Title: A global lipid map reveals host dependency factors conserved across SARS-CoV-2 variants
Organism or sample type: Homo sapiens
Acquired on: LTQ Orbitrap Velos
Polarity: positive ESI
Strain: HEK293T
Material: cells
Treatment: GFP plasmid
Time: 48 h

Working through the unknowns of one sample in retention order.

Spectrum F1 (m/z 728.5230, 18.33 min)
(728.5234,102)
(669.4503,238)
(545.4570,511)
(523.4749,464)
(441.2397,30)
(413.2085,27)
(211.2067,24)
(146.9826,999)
Ion C38H76NNaO8P+, likely [M+Na]+ of C38H76NO8P; structure open.
Annotated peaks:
m/z 146.9826 C2H5NaO4P+
m/z 523.4749 C33H63O4+
m/z 545.4570 C33H62NaO4+
m/z 669.4503 C35H67NaO8P+ (C3H9N lost)
m/z 728.5234 precursor

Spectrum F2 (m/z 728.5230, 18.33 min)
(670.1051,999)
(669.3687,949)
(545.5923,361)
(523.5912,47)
The ion is C38H76NNaO8P+. A better scan would help confirm this. Much of the strong signal is not assigned to this ion.

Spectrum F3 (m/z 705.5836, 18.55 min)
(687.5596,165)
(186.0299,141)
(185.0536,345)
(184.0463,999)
Tentative composition C47H77O4+. A better scan would help confirm this. Much of the strong signal is not assigned to this ion.

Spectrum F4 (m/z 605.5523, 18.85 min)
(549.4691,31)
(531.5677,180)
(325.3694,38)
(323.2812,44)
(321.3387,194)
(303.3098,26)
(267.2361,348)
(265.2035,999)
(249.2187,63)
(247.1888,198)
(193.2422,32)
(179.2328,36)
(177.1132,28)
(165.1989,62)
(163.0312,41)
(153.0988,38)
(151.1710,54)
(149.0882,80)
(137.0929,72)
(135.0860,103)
Tentative composition C39H73O4+. A better scan would help confirm this. Much of the strong signal is not assigned to this ion.

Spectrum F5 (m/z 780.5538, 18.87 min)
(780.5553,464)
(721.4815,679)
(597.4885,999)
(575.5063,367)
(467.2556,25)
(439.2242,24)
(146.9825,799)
Ion C42H80NNaO8P+, likely [M+Na]+ of C42H80NO8P; structure open. Likely class: Glycerophospholipids.
Annotated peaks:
m/z 146.9825 C2H5NaO4P+
m/z 575.5063 C37H67O4+
m/z 721.4815 C39H71NaO8P+ (C3H9N lost)
m/z 780.5553 precursor

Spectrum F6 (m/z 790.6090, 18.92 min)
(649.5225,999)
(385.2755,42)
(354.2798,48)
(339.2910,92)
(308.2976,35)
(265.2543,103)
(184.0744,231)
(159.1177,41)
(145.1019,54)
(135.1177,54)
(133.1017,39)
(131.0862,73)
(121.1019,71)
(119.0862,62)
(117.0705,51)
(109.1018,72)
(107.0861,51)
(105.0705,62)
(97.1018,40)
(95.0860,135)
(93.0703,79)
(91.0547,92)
Small ions: 145.1019 C11H13+, 135.1177 C10H15+, 131.0862 C10H11+, 121.1019 C9H13+, 119.0862 C9H11+, 117.0705 C9H9+, 109.1018 C8H13+, 107.0861 C8H11+, 105.0705 C8H9+, 95.0860 C7H11+, 93.0703 C7H9+, 91.0547 C7H7+. No confident formula. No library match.

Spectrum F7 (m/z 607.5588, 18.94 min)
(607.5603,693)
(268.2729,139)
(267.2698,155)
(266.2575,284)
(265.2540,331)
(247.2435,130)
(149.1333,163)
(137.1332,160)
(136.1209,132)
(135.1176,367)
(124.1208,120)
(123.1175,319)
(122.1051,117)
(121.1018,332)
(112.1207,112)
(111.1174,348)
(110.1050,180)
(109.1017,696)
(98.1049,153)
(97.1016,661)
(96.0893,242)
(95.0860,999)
Tentative composition C39H73O4+.

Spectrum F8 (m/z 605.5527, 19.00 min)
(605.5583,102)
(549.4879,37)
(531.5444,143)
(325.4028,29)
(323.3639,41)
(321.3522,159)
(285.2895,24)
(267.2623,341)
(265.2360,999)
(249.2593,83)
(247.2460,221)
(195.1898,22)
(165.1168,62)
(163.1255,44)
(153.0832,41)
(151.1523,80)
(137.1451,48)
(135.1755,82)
Tentative composition C39H73O4+. Much of the strong signal is not assigned to this ion.
